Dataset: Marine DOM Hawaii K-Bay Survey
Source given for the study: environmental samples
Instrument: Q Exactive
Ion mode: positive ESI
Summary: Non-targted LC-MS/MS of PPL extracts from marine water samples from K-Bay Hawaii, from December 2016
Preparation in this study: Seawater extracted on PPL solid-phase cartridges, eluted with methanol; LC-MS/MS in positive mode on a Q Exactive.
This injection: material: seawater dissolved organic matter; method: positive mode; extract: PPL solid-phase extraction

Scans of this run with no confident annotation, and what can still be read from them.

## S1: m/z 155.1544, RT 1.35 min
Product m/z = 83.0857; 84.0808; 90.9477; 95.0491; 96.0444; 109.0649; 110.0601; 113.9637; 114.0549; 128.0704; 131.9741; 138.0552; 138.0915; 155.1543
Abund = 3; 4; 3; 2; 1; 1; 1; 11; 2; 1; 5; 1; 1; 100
Low-mass fragments fit 84.0808 C5H10N+, 83.0857 C6H11+. Possible markers: 84.0808 (lysine or pipecolate immonium).

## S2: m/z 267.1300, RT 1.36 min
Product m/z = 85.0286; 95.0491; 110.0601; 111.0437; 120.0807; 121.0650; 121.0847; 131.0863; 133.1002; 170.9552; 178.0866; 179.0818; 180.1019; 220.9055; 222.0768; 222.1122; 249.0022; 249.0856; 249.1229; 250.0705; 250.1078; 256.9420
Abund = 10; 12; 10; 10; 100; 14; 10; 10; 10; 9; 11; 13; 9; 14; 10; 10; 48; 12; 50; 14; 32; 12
Low-mass fragments fit 85.0286 C4H5O2+.

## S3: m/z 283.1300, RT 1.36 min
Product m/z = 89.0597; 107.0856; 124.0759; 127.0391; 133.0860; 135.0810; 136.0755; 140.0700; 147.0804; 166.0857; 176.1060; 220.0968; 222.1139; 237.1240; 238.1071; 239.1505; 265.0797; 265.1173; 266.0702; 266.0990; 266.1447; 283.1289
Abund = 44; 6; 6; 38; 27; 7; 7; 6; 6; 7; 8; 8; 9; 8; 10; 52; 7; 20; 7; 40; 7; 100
Best ion formula, uncertain: C13H19N2O5+. Estimated probability 0.74.
Fragment ions: 283.1289 C13H19N2O5+ (precursor); 265.1173 C13H17N2O4+ (loss of H2O); 238.1071 C12H16NO4+ (loss of CH3NO); 237.1240 C12H17N2O3+ (loss of CH2O2); 222.1139 C12H16NO3+ (loss of CH3NO2); 220.0968 C12H14NO3+ (loss of CH5NO2); 176.1060 C11H14NO+ (loss of C2H5NO4); 166.0857 C9H12NO2+ (loss of C4H7NO3); 147.0804 C10H11O+ (loss of C3H8N2O4); 140.0700 C7H10NO2+ (loss of C6H9NO3); 136.0755 C8H10NO+ (loss of C5H9NO4); 135.0810 C9H11O+ (loss of C4H8N2O4); 133.0860 C6H13O3+ (loss of C7H6N2O2); 127.0391 C6H7O3+ (loss of C7H12N2O2); 124.0759 C7H10NO+ (loss of C6H9NO4); 107.0856 C8H11+ (loss of C5H8N2O5); 89.0597 C4H9O2+ (loss of C9H10N2O3)

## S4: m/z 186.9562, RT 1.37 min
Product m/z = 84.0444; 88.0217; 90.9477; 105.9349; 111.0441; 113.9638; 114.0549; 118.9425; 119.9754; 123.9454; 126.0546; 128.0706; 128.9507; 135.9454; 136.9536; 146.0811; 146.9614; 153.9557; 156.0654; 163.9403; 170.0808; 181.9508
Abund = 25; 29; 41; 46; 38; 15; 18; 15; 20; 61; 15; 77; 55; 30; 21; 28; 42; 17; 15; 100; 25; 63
Likely iron adduct ion: FeC4H5NO4+. Estimated probability 0.93.

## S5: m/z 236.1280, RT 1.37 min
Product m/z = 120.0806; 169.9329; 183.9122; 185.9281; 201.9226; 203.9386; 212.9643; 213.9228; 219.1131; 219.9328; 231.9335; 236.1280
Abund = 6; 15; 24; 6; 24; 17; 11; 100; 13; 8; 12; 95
Best ion formula, uncertain: C13H18NO3+. The call may need more than this one scan. Some main peaks are unassigned, so the spectrum may be mixed.

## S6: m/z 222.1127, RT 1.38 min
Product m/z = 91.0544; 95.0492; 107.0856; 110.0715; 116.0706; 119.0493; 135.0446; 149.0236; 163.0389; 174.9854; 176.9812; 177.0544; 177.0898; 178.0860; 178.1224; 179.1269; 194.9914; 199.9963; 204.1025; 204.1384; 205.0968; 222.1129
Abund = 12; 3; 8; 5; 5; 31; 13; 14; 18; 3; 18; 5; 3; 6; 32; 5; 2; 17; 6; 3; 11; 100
Best ion formula, uncertain: C12H16NO3+. Estimated probability 0.69.
Fragment ions: 222.1129 C12H16NO3+ (precursor); 204.1025 C12H14NO2+ (loss of H2O); 178.1224 C11H16NO+ (loss of CO2); 178.0860 C10H12NO2+ (loss of C2H4O); 177.0544 C10H9O3+ (loss of C2H7N); 163.0389 C9H7O3+ (loss of C3H9N); 149.0236 C8H5O3+ (loss of C4H11N); 135.0446 C8H7O2+ (loss of C4H9NO); 119.0493 C8H7O+ (loss of C4H9NO2); 116.0706 C5H10NO2+ (loss of C7H6O); 107.0856 C8H11+ (loss of C4H5NO3); 95.0492 C6H7O+ (loss of C6H9NO2); 91.0544 C7H7+ (loss of C5H9NO3)

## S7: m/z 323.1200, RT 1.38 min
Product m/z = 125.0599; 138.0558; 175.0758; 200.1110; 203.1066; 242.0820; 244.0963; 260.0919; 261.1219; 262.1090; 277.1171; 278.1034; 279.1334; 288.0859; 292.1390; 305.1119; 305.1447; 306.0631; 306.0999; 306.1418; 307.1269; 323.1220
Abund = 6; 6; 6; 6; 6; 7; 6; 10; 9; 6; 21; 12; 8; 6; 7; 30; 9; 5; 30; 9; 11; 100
Low-mass fragments fit 138.0558 C7H8NO2+.

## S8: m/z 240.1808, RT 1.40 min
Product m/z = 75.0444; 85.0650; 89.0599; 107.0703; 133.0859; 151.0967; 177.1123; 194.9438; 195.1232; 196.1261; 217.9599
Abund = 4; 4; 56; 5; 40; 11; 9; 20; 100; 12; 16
[M+NH4]+ of C10H22O5, probably 3,6,9,12-Tetraoxatetradecan-1-ol, CCOCCOCCOCCOCCO. Likely class: Organooxygen compounds. Estimated probability 0.70.
Fragment ions: 195.1232 C8H19O5+ (loss of C2H7N); 177.1123 C8H17O4+ (loss of C2H9NO); 151.0967 C6H15O4+ (piece *OCCOCCOCCO); 107.0703 C4H11O3+ (piece *OCCOCCO); 89.0599 C4H9O2+ (loss of C6H17NO3); 85.0650 C5H9O+ (loss of C5H17NO4); 75.0444 C3H7O2+ (loss of C7H19NO3)
Chance of each structure for C10H22O5 [M+NH4]+: 3,6,9,12-Tetraoxatetradecan-1-ol, CCOCCOCCOCCOCCO, p=70%; none of these, p=30%

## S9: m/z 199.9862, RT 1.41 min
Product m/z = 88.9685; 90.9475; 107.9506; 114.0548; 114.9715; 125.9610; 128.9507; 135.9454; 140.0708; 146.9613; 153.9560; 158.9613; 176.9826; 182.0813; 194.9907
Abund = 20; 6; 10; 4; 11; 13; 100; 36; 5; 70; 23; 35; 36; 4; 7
Reads as inorganic or metal-containing ion. Estimated probability 0.80.

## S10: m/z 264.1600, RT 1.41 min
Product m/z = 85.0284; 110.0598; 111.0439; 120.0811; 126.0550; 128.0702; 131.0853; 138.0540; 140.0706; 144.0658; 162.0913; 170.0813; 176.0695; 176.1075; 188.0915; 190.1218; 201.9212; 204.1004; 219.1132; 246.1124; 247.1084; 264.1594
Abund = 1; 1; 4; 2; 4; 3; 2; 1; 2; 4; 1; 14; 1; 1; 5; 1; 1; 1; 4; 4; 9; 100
Best ion formula, uncertain: C15H22NO3+. The call may need more than this one scan. Estimated probability 0.55.
Fragment ions: 264.1594 C15H22NO3+ (precursor); 190.1218 C12H16NO+ (loss of C3H6O2); 176.1075 C11H14NO+ (loss of C4H8O2); 176.0695 C10H10NO2+ (loss of C5H12O); 170.0813 C8H12NO3+ (loss of C7H10); 162.0913 C10H12NO+ (loss of C5H10O2); 144.0658 C6H10NO3+ (loss of C9H12); 140.0706 C7H10NO2+ (loss of C8H12O); 138.0540 C7H8NO2+ (loss of C8H14O); 131.0853 C10H11+ (loss of C5H11NO3); 128.0702 C6H10NO2+ (loss of C9H12O); 126.0550 C6H8NO2+ (loss of C9H14O); 120.0811 C8H10N+ (loss of C7H12O3); 111.0439 C6H7O2+ (loss of C9H15NO); 110.0598 C6H8NO+ (loss of C9H14O2); 85.0284 C4H5O2+ (loss of C11H17NO)

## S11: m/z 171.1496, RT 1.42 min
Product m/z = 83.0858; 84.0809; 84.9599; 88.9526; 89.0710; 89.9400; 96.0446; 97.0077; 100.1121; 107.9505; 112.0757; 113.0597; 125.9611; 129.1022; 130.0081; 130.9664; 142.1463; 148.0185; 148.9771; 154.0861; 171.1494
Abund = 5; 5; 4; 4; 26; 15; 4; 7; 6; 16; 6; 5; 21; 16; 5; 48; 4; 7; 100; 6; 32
Best ion formula, uncertain: C9H19N2O+. Some main peaks are unassigned, so the spectrum may be mixed.

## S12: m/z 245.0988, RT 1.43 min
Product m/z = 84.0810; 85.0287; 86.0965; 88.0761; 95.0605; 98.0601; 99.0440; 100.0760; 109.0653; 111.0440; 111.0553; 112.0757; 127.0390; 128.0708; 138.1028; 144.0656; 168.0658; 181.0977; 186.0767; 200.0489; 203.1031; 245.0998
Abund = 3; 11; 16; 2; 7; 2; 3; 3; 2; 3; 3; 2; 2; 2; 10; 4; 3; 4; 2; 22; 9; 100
Low-mass fragments fit 109.0653 C7H9O+.

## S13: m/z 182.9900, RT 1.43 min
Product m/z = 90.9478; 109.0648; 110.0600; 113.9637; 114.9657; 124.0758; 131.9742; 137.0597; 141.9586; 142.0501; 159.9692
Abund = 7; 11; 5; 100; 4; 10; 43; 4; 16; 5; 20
Reads as inorganic or metal-containing ion. This scan alone may not settle the call. Estimated probability 0.78.

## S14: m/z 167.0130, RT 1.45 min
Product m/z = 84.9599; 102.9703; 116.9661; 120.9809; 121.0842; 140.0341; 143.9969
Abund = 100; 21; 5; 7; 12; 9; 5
Likely calcium adduct ion: CaC5H7N2O2+. Estimated probability 0.86.

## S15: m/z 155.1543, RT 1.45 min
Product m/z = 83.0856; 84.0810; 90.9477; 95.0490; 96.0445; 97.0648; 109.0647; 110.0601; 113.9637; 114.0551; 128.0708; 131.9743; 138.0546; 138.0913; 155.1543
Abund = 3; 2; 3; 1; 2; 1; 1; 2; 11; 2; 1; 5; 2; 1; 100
Low-mass fragments fit 84.0810 C5H10N+, 83.0856 C6H11+. Possible markers: 84.0810 (lysine or pipecolate immonium).

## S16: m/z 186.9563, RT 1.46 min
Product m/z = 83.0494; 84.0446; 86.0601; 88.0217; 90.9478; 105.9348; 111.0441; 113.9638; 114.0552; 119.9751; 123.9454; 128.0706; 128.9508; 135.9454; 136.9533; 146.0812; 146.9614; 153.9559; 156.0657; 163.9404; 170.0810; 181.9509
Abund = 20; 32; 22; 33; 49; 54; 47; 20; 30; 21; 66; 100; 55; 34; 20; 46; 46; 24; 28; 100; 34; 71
Likely iron adduct ion: FeC4H5NO4+. Estimated probability 0.93.

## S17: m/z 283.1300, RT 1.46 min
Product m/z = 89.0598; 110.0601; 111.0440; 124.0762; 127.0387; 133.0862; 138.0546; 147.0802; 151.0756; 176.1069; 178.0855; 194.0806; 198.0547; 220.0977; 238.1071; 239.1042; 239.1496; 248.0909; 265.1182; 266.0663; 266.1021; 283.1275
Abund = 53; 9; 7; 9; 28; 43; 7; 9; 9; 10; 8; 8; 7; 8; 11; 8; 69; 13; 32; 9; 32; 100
Best ion formula, uncertain: C13H19N2O5+. Estimated probability 0.74.
Fragment ions: 283.1275 C13H19N2O5+ (precursor); 266.1021 C13H16NO5+ (loss of NH3); 265.1182 C13H17N2O4+ (loss of H2O); 248.0909 C13H14NO4+ (loss of H2O + NH3); 239.1042 C11H15N2O4+ (loss of C2H4O); 238.1071 C12H16NO4+ (loss of CH3NO); 220.0977 C12H14NO3+ (loss of CH5NO2); 198.0547 C12H8NO2+ (loss of CH11NO3); 194.0806 C10H12NO3+ (loss of C3H7NO2); 178.0855 C10H12NO2+ (loss of C3H7NO3); 176.1069 C11H14NO+ (loss of C2H5NO4); 151.0756 C9H11O2+ (loss of C4H8N2O3); 147.0802 C10H11O+ (loss of C3H8N2O4); 138.0546 C7H8NO2+ (loss of C6H11NO3); 133.0862 C6H13O3+ (loss of C7H6N2O2); 127.0387 C6H7O3+ (loss of C7H12N2O2); 124.0762 C7H10NO+ (loss of C6H9NO4); 111.0440 C6H7O2+ (loss of C7H12N2O3); 110.0601 C6H8NO+ (loss of C7H11NO4); 89.0598 C4H9O2+ (loss of C9H10N2O3)

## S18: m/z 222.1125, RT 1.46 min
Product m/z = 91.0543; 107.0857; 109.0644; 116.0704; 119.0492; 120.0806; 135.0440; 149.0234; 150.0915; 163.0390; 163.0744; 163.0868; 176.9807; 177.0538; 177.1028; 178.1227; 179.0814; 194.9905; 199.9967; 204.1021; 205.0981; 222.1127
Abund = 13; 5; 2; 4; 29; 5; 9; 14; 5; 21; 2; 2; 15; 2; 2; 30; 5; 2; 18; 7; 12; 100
Best ion formula, uncertain: C12H16NO3+. Estimated probability 0.69.
Fragment ions: 222.1127 C12H16NO3+ (precursor); 204.1021 C12H14NO2+ (loss of H2O); 178.1227 C11H16NO+ (loss of CO2); 177.0538 C10H9O3+ (loss of C2H7N); 163.0744 C10H11O2+ (loss of C2H5NO); 163.0390 C9H7O3+ (loss of C3H9N); 150.0915 C9H12NO+ (loss of C3H4O2); 149.0234 C8H5O3+ (loss of C4H11N); 135.0440 C8H7O2+ (loss of C4H9NO); 120.0806 C8H10N+ (loss of C4H6O3); 119.0492 C8H7O+ (loss of C4H9NO2); 116.0704 C5H10NO2+ (loss of C7H6O); 109.0644 C7H9O+ (loss of C5H7NO2); 107.0857 C8H11+ (loss of C4H5NO3); 91.0543 C7H7+ (loss of C5H9NO3)

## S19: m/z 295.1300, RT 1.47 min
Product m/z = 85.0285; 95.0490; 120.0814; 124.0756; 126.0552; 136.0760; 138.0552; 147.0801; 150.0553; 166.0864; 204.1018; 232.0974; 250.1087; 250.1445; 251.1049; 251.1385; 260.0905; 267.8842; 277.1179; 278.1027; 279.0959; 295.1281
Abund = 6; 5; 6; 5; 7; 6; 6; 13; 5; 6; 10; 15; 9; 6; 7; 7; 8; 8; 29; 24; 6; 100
Likely formula C14H18N2O5 ([M+H]+, ion C14H19N2O5+). Estimated probability 0.83.
Fragment ions: 295.1281 C14H19N2O5+ (precursor); 279.0959 C13H15N2O5+ (loss of CH4); 278.1027 C14H16NO5+ (loss of NH3); 277.1179 C14H17N2O4+ (loss of H2O); 260.0905 C14H14NO4+ (loss of H2O + NH3); 251.1385 C13H19N2O3+ (loss of CO2); 250.1087 C13H16NO4+ (loss of CH3NO); 232.0974 C13H14NO3+ (loss of CH5NO2); 204.1018 C12H14NO2+ (loss of C2H5NO3); 166.0864 C9H12NO2+ (loss of C5H7NO3); 150.0553 C8H8NO2+ (loss of C6H11NO3); 147.0801 C10H11O+ (loss of C4H8N2O4); 138.0552 C7H8NO2+ (loss of C7H11NO3); 136.0760 C8H10NO+ (loss of C6H9NO4); 126.0552 C6H8NO2+ (loss of C8H11NO3); 124.0756 C7H10NO+ (loss of C7H9NO4); 120.0814 C8H10N+ (loss of C6H9NO5); 95.0490 C6H7O+; 85.0285 C4H5O2+

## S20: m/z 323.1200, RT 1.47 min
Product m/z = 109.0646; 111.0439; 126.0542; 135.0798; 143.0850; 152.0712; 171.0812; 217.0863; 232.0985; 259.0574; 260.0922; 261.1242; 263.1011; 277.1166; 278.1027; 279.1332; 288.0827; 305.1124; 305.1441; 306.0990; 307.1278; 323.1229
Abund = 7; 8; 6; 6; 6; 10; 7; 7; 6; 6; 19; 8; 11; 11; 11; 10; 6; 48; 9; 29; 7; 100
Precursor loses H2O + NH3 to 288.0827. Low-mass fragments fit 152.0712 C8H10NO2+, 143.0850 C11H11+.

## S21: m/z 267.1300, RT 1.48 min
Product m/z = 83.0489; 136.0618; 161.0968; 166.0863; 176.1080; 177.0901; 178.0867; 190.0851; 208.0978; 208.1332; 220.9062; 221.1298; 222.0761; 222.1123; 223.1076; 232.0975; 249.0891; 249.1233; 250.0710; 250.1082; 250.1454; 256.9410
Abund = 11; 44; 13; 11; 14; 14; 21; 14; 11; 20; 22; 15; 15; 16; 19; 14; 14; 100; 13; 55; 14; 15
No annotation.

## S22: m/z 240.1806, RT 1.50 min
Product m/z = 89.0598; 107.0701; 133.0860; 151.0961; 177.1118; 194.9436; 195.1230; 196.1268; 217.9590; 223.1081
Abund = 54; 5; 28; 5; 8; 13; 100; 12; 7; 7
[M+NH4]+ of C10H22O5, probably 3,6,9,12-Tetraoxatetradecan-1-ol, CCOCCOCCOCCOCCO. Likely class: Organooxygen compounds. Estimated probability 0.71.
Fragment ions: 195.1230 C8H19O5+ (loss of C2H7N); 177.1118 C8H17O4+ (loss of C2H9NO); 151.0961 C6H15O4+ (piece *OCCOCCOCCO); 107.0701 C4H11O3+ (piece *OCCOCCO); 89.0598 C4H9O2+ (loss of C6H17NO3)
Chance of each structure for C10H22O5 [M+NH4]+: 3,6,9,12-Tetraoxatetradecan-1-ol, CCOCCOCCOCCOCCO, p=71%; none of these, p=29%
